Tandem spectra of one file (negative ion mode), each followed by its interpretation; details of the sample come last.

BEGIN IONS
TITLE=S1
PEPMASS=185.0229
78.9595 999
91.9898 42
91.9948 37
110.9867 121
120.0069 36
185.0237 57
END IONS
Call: Reads as inorganic or metal-containing ion. Confidence 0.80. Retention time: 618 s. CE 53.

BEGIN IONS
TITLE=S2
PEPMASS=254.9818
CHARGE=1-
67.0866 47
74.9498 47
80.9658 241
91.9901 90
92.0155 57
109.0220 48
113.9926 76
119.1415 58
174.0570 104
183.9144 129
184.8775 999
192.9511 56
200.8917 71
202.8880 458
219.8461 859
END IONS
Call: Reads as inorganic or metal-containing ion. Confidence 0.80. Retention time: 618 s. CE 53.

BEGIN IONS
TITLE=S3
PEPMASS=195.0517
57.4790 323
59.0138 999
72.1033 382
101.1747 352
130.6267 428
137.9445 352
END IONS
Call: Tentative composition C6H11O7-. This scan alone may not settle the call. Much of the strong signal is not assigned to this ion. Retention time: 621 s. CE 53.

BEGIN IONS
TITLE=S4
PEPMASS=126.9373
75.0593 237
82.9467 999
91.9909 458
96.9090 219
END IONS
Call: Reads as inorganic or metal-containing ion. This scan alone may not settle the call. Confidence 0.78. Retention time: 622 s. CE 53.

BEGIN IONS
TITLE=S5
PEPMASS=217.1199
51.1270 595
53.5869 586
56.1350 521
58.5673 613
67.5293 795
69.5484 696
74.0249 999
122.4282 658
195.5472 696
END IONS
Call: Tentative composition C9H17N2O4-. This scan alone may not settle the call. Much of the strong signal is not assigned to this ion. Retention time: 622 s. CE 53.

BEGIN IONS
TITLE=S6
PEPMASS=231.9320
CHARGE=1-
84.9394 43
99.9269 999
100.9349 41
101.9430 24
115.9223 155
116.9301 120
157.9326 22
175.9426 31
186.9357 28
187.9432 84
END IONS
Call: Reads as inorganic or metal-containing ion. Confidence 0.80. Retention time: 624 s. CE 53.

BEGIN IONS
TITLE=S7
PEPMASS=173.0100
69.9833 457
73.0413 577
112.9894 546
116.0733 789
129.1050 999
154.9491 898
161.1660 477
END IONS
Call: Reads as inorganic or metal-containing ion. This scan alone may not settle the call. Confidence 0.78. The spectrum may be mixed. Retention time: 625 s. CE 53.

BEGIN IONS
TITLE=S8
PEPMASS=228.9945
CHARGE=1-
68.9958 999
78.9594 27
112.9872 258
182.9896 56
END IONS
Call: Tentative composition C4H3F6O4-. Confidence 0.84. Retention time: 628 s. CE 53.
Peak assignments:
182.9896 = C3HF6O2- loss of CH2O2
68.9958 = CF3-

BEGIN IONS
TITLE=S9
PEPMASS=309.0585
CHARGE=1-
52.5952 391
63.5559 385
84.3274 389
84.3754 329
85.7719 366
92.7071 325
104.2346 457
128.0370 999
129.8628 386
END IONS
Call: Ion formula C10H17N2O5S2-; adduct and structure open. This scan alone may not settle the call. Much of the strong signal is not assigned to this ion. Retention time: 628 s. CE 53.

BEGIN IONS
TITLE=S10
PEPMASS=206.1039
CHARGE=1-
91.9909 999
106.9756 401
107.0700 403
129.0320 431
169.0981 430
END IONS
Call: Tentative composition C8H16NO5-. This scan alone may not settle the call. Retention time: 628 s. CE 53.

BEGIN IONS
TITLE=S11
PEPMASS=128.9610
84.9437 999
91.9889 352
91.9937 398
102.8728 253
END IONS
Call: Reads as inorganic or metal-containing ion. This scan alone may not settle the call. Confidence 0.78. Retention time: 631 s. CE 53.

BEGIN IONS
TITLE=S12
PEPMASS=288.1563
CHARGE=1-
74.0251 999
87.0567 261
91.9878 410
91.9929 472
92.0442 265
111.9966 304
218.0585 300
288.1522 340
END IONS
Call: Tentative composition C12H22N3O5-. This scan alone may not settle the call. Much of the strong signal is not assigned to this ion. Retention time: 631 s. CE 53.

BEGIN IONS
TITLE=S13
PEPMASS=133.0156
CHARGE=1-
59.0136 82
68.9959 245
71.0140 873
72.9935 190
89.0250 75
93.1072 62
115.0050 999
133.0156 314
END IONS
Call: Tentative composition C5HN4O-. This scan alone may not settle the call. Retention time: 634 s. CE 53.

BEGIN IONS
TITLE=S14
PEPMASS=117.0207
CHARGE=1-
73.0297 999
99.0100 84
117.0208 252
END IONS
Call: Tentative composition C5HN4-. Another ion of the same compound would help confirm this. Retention time: 637 s. CE 53.

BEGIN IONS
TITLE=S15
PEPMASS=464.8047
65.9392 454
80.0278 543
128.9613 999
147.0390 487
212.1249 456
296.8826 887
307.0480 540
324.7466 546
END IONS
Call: Reads as inorganic or metal-containing ion. This scan alone may not settle the call. Confidence 0.78. Retention time: 638 s. CE 53.

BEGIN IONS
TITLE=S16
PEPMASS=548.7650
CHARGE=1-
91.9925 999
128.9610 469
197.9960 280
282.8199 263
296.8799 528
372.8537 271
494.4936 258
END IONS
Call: Reads as inorganic or metal-containing ion. Confidence 0.80. Retention time: 640 s. CE 53.

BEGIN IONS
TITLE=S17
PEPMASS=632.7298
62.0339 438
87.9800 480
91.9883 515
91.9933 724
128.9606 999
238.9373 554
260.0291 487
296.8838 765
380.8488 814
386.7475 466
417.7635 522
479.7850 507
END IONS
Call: Reads as inorganic or metal-containing ion. Confidence 0.65. Retention time: 641 s. CE 53.

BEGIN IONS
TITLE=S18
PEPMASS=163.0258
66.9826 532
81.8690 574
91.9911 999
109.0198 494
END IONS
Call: Tentative composition C6H3N4O2-. This scan alone may not settle the call. Much of the strong signal is not assigned to this ion. Retention time: 647 s. CE 53.

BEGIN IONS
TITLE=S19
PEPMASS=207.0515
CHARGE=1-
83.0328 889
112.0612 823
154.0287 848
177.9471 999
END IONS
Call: Tentative composition C7H11O7-. This scan alone may not settle the call. Much of the strong signal is not assigned to this ion. Retention time: 647 s. CE 53.

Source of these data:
MS platform: Thermo Q Exactive Orbitrap
Run details: run type: pooled QC; sample source: Quality Control; material: Duodenum; chromatography: HILIC; Merck SeQuant ZIC-HILIC (150 x 2.1 mm, 5 µm); treatment group: Quality Control
Data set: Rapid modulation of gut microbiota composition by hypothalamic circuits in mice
